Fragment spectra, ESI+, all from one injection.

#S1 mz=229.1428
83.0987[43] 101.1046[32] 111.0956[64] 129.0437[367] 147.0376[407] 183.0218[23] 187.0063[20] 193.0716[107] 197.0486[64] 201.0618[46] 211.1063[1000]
Ion formula probably C12H21O4+. A better scan would help confirm this. Much of the strong signal is not assigned to this ion. It comes off at 10.1 min.

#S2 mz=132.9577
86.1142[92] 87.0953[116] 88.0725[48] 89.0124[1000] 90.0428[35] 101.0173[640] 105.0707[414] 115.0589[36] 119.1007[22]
Likely inorganic or metal-containing ion. A better scan would help confirm this. Confidence 0.69. It comes off at 10.1 min.

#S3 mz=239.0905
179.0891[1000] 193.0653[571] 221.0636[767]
Ion formula probably C12H15O5+. A better scan would help confirm this. Much of the strong signal is not assigned to this ion. It comes off at 10.2 min.

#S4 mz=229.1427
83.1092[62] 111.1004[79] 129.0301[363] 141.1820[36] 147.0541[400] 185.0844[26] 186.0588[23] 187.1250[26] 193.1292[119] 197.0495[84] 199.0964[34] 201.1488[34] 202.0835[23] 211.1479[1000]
Ion formula C12H21O4+; adduct and structure open. A better scan would help confirm this. Much of the strong signal is not assigned to this ion. It comes off at 10.2 min.

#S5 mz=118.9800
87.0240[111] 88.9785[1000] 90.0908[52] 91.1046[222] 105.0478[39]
Likely inorganic or metal-containing ion. A better scan would help confirm this. Confidence 0.78. It comes off at 10.1 min.

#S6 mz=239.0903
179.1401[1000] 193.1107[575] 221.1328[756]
Ion formula probably C12H15O5+. A better scan would help confirm this. Much of the strong signal is not assigned to this ion. It comes off at 10.2 min.

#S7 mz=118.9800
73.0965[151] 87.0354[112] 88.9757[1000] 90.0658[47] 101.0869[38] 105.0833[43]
Likely inorganic or metal-containing ion. A better scan would help confirm this. Confidence 0.78. It comes off at 10.2 min.

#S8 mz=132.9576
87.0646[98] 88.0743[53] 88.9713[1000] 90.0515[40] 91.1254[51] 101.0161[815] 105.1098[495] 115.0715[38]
Likely inorganic or metal-containing ion. A better scan would help confirm this. Confidence 0.75. It comes off at 10.2 min.

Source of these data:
Organism: Homo sapiens
Mass spectrometer: LTQ Orbitrap Velos (Thermo Scientific)
Material: maternal plasma
Study: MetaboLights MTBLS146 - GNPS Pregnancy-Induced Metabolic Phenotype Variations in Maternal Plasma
